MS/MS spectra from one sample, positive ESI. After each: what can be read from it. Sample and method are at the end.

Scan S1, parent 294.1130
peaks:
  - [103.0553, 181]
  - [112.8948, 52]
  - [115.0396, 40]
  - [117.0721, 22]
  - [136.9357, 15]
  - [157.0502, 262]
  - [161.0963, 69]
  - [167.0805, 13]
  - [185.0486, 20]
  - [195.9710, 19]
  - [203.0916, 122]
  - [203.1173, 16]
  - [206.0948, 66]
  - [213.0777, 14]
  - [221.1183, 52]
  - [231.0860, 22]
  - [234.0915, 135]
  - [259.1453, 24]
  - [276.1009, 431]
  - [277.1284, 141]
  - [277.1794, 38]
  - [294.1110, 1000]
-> Neutral losses: C2H4O2 to 234.0915. By mass alone: 115.0396 C5H7O3+. It comes off at 0.5 min.

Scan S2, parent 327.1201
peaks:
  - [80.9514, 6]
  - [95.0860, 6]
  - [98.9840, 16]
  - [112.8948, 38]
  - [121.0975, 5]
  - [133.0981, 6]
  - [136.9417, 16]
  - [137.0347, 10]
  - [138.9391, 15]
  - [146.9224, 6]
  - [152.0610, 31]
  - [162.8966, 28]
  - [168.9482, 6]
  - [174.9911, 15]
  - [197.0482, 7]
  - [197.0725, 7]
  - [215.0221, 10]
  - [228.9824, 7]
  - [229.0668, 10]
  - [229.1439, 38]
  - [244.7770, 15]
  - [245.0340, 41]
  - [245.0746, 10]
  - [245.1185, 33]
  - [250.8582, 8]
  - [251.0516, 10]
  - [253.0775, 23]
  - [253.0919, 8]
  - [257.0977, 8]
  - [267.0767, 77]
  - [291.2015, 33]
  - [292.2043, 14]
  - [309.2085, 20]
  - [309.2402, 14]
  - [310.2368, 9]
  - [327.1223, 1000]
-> Neutral losses: H3PO4 to 229.1439. By mass alone: 95.0860 C7H11+. It comes off at 0.5 min.

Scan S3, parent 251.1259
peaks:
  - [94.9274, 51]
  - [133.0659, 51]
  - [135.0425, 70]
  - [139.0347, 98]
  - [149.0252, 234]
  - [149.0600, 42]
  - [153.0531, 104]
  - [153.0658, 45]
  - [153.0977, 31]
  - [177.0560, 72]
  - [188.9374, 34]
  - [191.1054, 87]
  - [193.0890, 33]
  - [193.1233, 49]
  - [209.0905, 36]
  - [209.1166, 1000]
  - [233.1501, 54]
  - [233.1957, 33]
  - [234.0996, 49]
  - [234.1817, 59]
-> Ion formula probably C12H20NaO4+. The call may need more than this one scan. Confidence 0.58. It comes off at 0.5 min.

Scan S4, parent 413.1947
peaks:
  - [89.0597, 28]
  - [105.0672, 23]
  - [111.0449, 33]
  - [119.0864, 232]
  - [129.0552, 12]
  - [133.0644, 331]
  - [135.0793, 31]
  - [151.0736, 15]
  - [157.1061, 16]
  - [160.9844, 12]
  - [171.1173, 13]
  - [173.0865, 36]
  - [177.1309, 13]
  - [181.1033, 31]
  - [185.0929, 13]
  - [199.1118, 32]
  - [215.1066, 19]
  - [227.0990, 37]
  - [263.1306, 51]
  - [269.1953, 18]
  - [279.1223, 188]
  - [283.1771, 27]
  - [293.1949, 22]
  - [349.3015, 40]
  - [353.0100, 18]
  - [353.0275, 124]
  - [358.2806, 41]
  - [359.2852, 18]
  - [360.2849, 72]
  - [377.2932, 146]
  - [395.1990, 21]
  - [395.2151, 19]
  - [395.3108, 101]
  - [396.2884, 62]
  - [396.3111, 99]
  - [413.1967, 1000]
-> Ion formula probably C24H29O6+. This scan alone may not settle the call. It comes off at 0.7 min.

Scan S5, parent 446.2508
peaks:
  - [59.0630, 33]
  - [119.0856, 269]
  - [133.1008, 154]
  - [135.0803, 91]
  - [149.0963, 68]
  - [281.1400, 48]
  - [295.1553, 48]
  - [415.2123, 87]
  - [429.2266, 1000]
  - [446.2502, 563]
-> Formula candidates: C25H36NO6+, score 0.32. By mass alone: 149.0963 C10H13O+, 133.1008 C10H13+, 119.0856 C9H11+. It comes off at 0.9 min.

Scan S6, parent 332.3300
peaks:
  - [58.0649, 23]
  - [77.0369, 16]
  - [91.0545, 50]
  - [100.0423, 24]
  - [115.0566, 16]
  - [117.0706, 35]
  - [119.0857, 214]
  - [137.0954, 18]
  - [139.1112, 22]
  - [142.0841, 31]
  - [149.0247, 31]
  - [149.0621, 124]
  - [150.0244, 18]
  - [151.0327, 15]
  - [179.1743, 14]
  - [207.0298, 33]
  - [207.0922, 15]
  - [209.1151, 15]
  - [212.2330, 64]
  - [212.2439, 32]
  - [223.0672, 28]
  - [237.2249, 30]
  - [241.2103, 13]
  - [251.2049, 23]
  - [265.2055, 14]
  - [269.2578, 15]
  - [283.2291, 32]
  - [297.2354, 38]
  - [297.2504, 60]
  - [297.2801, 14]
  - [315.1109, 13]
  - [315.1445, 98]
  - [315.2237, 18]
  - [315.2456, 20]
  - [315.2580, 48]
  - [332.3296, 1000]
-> [M]+ of C23H42N; a weak lead is dodecyl-[(4-ethylphenyl)methyl]-dimethylazanium, CCCCCCCCCCCC[N+](C)(C)Cc1ccc(CC)cc1 or something close to it. It comes off at 1.1 min.

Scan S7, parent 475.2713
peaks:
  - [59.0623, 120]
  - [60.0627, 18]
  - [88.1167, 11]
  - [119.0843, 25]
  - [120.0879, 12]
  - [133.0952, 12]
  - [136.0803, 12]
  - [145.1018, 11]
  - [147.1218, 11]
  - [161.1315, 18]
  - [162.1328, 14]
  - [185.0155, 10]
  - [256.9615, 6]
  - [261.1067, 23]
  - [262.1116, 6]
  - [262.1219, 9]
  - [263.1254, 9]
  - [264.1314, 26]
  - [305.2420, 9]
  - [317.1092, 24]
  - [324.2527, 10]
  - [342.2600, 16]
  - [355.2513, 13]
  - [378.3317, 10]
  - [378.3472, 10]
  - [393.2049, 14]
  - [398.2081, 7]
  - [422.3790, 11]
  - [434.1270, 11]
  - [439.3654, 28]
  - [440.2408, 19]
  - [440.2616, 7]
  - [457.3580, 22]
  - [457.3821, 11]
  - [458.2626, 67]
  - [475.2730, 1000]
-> By mass alone: 161.1315 C12H17+, 145.1018 C11H13+. It comes off at 1.2 min.

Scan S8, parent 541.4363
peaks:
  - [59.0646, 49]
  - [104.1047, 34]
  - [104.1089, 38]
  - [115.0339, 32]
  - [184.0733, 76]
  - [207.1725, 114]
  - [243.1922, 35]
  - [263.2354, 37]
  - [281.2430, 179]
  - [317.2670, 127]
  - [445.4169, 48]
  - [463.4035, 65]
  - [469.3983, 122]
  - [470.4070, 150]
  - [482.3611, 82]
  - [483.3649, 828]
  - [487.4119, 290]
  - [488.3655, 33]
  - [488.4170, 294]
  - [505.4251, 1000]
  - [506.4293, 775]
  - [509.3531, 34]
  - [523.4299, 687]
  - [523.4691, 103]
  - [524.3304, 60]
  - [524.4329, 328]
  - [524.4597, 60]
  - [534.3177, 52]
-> Ion formula probably C34H57N2O3+. It comes off at 2.0 min.

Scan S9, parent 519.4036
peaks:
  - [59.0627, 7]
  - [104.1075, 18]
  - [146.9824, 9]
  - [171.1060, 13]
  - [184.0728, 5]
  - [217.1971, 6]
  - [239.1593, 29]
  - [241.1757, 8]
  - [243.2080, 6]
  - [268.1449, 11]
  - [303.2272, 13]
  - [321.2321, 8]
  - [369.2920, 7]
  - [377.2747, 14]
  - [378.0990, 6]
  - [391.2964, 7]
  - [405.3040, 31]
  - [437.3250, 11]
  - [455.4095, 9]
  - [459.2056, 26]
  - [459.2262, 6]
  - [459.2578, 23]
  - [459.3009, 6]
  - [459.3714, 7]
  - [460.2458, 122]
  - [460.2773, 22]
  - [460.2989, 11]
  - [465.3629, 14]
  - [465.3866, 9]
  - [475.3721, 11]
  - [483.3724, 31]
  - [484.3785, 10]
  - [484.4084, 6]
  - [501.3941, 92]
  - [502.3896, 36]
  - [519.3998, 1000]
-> Neutral losses: H2O to 501.3941. By mass alone: 104.1075 C5H14NO+. It comes off at 2.2 min.

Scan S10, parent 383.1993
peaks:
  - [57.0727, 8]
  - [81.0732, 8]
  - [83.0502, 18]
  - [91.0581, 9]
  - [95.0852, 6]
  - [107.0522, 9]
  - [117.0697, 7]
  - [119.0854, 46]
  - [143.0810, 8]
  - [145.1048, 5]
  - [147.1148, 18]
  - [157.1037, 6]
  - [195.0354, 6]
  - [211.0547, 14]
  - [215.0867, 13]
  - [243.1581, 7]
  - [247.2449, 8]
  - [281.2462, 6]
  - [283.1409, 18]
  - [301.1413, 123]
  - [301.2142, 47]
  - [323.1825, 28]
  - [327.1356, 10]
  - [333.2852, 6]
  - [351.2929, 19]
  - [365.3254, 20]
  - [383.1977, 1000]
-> By mass alone: 143.0810 C6H11N2O2+, 119.0854 C9H11+, 117.0697 C9H9+. It comes off at 2.3 min.

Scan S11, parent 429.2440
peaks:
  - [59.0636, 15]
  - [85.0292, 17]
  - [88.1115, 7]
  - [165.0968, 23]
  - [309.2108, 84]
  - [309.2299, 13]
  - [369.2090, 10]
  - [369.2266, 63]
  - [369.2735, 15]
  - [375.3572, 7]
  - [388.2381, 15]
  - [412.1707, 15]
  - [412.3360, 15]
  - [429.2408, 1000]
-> By mass alone: 88.1115 C5H14N+, 85.0292 C4H5O2+. It comes off at 2.5 min.

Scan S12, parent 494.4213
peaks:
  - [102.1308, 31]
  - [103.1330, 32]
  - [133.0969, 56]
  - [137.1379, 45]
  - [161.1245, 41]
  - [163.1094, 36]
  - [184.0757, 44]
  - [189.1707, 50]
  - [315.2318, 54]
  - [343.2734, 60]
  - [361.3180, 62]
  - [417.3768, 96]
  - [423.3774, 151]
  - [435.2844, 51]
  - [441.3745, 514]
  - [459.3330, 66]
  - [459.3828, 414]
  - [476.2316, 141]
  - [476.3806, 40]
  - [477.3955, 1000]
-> Formula candidates: C30H56NO4+, score 0.79. Neutral losses: NH3 to 477.3955, H2O + NH3 to 459.3828. It comes off at 2.6 min.

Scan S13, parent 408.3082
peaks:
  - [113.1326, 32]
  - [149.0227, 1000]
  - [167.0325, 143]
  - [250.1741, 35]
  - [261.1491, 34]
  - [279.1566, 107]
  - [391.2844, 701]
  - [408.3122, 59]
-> C24H42NO4+; most likely C24H38O4 as [M+NH4]+. No structure assigned. Class: Benzene and substituted derivatives. Confidence 0.87. It comes off at 2.9 min.
Possible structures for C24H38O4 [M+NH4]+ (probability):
  Bis(2-ethylhexyl) terephthalate, CCCCC(CC)COC(=O)c1ccc(C(=O)OCC(CC)CCCC)cc1: 30%
  bis(2-ethylhexyl) benzene-1,3-dicarboxylate, CCCCC(CC)COC(=O)c1cccc(C(=O)OCC(CC)CCCC)c1: 9%
  dioctyl benzene-1,4-dicarboxylate, CCCCCCCCOC(=O)c1ccc(C(=O)OCCCCCCCC)cc1: 6%
  bis(6-methylheptyl) benzene-1,3-dicarboxylate, CC(C)CCCCCOC(=O)c1cccc(C(=O)OCCCCCC(C)C)c1: 4%
  dioctyl benzene-1,3-dicarboxylate, CCCCCCCCOC(=O)c1cccc(C(=O)OCCCCCCCC)c1: 4%
  other: 47%

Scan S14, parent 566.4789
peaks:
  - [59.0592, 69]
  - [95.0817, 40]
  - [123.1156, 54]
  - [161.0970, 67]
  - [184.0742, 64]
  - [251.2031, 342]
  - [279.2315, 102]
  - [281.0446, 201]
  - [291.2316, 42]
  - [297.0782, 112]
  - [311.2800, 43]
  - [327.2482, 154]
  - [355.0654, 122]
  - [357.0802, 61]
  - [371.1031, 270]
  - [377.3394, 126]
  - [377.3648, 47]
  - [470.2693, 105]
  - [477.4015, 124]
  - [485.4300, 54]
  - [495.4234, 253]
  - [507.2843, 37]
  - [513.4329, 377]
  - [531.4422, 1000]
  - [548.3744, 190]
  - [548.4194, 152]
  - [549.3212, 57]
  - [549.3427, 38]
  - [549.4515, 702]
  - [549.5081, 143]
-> Ion formula probably C34H64NO5+. It comes off at 3.1 min.

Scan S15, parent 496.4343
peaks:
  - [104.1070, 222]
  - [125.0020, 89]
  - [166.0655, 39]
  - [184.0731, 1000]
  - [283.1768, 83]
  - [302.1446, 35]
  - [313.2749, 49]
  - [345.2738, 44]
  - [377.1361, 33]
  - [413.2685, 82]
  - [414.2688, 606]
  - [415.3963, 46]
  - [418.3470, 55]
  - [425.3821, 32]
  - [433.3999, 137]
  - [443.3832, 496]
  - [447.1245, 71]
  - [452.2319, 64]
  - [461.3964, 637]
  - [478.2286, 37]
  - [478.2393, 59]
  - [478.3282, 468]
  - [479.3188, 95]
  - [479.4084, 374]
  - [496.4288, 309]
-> Neutral losses: NH3 to 479.4084, H2O + NH3 to 461.3964. By mass alone: 104.1070 C5H14NO+. It comes off at 3.2 min.

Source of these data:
Method: reversed-phase LC-MS positive mode QTOF
Run type: pooled QC
Project: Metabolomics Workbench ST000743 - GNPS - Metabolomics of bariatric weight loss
